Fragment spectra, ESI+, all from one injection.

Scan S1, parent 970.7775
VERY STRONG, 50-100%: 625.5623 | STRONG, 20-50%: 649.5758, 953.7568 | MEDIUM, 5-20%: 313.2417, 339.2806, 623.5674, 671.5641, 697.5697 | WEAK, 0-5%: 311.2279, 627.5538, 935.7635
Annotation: Best ion formula, uncertain: C63H104NO6+. Estimated probability 0.74. tR 4167 s.
Peak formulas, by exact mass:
953.7568 = C63H101O6+ (NH3 lost)
649.5758 = C41H77O5+
627.5538 = C38H75O6+

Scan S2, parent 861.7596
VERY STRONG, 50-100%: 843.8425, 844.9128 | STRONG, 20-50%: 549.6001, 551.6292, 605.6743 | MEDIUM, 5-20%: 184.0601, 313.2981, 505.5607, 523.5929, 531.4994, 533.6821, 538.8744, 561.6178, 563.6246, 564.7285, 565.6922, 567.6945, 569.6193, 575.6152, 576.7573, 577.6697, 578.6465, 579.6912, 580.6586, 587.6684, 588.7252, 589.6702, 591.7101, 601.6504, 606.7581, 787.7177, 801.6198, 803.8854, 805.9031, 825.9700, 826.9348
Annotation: Best ion formula, uncertain: C53H101N2O6+. This ion alone may not settle the call. tR 4190 s.

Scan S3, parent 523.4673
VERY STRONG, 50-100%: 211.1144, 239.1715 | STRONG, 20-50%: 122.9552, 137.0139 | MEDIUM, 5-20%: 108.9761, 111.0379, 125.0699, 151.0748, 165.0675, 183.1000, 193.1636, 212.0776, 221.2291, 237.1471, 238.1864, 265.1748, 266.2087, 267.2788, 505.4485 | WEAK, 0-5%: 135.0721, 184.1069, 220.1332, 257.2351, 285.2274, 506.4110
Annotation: Composition C33H63O4+; not identified further. A better scan would help confirm this. tR 4182 s.

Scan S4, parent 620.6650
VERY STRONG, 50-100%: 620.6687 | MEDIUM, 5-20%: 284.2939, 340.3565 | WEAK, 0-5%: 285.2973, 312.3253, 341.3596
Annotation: Best ion formula, uncertain: C42H86NO+. Estimated probability 0.67. tR 4169 s.
Structure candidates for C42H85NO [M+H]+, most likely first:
N-icosyldocosanamide, CCCCCCCCCCCCCCCCCCCCCC(=O)NCCCCCCCCCCCCCCCCCCCC (30%)
N-docosylicosanamide, CCCCCCCCCCCCCCCCCCCCCCNC(=O)CCCCCCCCCCCCCCCCCCC (12%)
N-tetracosyloctadecanamide, CCCCCCCCCCCCCCCCCCCCCCCCNC(=O)CCCCCCCCCCCCCCCCC (6%)
not listed (52%)
Peak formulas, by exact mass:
620.6687 = precursor
340.3565 = C22H46NO+
312.3253 = C20H42NO+
284.2939 = C18H38NO+

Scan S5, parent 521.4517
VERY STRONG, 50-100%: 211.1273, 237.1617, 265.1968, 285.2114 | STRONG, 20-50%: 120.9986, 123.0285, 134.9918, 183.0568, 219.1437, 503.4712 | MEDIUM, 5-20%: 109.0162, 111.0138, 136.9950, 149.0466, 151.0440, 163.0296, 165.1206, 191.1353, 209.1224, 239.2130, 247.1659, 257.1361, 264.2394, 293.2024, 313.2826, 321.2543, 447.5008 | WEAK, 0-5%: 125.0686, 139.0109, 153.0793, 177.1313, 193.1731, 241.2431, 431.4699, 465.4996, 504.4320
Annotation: Composition C33H61O4+; not identified further. A better scan would help confirm this. tR 4185 s.

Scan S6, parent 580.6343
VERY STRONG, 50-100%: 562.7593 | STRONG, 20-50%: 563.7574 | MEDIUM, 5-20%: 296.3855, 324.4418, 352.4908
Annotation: Reads as inorganic or metal-containing ion. Estimated probability 0.80. tR 4169 s.

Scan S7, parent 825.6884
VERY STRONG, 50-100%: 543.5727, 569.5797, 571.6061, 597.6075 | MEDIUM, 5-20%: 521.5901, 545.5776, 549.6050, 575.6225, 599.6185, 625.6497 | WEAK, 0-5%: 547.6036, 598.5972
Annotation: Best ion formula, uncertain: C51H94NaO6+. A better scan would help confirm this. tR 4187 s.

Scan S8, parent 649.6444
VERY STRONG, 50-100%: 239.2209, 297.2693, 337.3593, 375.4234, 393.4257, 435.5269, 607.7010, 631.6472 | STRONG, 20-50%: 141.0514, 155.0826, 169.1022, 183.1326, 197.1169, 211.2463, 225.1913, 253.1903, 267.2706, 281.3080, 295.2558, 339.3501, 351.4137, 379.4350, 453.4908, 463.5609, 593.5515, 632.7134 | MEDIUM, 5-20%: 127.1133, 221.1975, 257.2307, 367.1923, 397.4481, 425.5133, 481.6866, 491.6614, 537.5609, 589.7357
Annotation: Best ion formula, uncertain: C43H85O3+. This ion alone may not settle the call. Some main peaks are unassigned, so the spectrum may be mixed. tR 4170 s.

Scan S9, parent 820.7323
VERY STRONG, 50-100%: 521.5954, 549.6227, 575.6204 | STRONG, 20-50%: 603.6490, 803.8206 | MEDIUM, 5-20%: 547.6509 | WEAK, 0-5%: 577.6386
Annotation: Best ion formula, uncertain: C51H98NO6+. A better scan would help confirm this. tR 4179 s.

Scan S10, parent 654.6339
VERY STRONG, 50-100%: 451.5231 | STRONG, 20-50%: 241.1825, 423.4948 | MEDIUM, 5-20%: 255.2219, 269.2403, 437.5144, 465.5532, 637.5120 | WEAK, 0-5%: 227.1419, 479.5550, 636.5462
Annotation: Best ion formula, uncertain: C41H84NO4+. A better scan would help confirm this. tR 4188 s.

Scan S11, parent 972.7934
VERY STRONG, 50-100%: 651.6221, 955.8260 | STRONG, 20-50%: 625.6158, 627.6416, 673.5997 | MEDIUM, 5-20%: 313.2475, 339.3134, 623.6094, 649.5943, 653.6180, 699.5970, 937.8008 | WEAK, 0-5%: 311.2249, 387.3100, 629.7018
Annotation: Best ion formula, uncertain: C63H106NO6+. tR 4189 s.

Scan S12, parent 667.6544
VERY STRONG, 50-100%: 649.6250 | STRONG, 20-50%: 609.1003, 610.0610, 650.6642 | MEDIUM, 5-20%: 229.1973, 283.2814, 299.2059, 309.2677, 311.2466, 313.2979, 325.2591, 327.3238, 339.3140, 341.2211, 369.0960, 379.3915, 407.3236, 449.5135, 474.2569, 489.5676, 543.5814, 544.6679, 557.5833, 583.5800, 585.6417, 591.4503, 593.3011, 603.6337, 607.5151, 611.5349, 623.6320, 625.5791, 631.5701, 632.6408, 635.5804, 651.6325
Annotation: Best ion formula, uncertain: C43H87O4+. A better scan would help confirm this. tR 4172 s.

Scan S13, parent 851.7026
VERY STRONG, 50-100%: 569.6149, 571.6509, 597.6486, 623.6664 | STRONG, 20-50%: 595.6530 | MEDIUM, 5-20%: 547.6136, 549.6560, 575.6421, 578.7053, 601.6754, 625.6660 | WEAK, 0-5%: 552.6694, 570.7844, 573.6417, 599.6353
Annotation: Composition C53H96NaO6+; not identified further. A better scan would help confirm this. tR 4194 s.

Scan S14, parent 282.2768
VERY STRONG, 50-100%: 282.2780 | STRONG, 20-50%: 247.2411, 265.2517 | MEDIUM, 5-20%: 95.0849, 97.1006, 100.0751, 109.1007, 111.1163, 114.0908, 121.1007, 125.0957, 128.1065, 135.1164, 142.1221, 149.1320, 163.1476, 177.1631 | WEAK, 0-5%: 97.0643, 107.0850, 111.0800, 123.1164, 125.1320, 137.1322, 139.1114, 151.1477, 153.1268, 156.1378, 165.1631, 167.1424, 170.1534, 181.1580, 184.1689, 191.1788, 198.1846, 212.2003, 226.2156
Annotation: A weak lead: FA 18:1 amide, C18H35NO, [M+H]+. Estimated probability 0.61. tR 4188 s.
Peak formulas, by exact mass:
282.2780 = precursor
265.2517 = C18H33O+ (NH3 lost)
247.2411 = C18H31+ (H2O + NH3 lost)
226.2156 = C14H28NO+ (C4H8 lost)
212.2003 = C13H26NO+ (C5H10 lost)
198.1846 = C12H24NO+ (C6H12 lost)
184.1689 = C11H22NO+ (C7H14 lost)
181.1580 = C12H21O+
170.1534 = C10H20NO+
167.1424 = C11H19O+
165.1631 = C12H21+
156.1378 = C9H18NO+
153.1268 = C10H17O+
151.1477 = C11H19+
149.1320 = C11H17+
142.1221 = C8H16NO+
139.1114 = C9H15O+
137.1322 = C10H17+
135.1164 = C10H15+
128.1065 = C7H14NO+
125.1320 = C9H17+
125.0957 = C8H13O+
123.1164 = C9H15+
121.1007 = C9H13+
114.0908 = C6H12NO+
111.1163 = C8H15+
111.0800 = C7H11O+
109.1007 = C8H13+
107.0850 = C8H11+
100.0751 = C5H10NO+
97.1006 = C7H13+
97.0643 = C6H9O+
95.0849 = C7H11+

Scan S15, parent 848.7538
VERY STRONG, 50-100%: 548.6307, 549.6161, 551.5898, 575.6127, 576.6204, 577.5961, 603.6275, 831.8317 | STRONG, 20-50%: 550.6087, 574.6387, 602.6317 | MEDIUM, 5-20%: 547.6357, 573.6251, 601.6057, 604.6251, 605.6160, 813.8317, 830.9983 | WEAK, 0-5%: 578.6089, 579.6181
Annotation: Composition C53H100NO6+; not identified further. The selected precursor is its M+2 isotope peak. tR 4193 s.

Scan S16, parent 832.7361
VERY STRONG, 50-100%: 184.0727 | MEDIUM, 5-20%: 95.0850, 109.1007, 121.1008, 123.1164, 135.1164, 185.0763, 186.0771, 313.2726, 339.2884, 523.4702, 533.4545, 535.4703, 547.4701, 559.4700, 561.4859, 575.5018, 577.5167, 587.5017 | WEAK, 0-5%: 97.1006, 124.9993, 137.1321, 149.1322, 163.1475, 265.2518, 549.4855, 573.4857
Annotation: By mass alone: 135.1164 C10H15+, 123.1164 C9H15+, 121.1008 C9H13+, 109.1007 C8H13+, 95.0850 C7H11+. tR 4172 s.

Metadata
Source: Homo sapiens
Acquired on: LTQ Orbitrap Velos
Material: Calu-3 2B4 cells
Method: lipidomics, positive mode
Treatment: icMERS-CoV infection
Time: 24 hours
Project: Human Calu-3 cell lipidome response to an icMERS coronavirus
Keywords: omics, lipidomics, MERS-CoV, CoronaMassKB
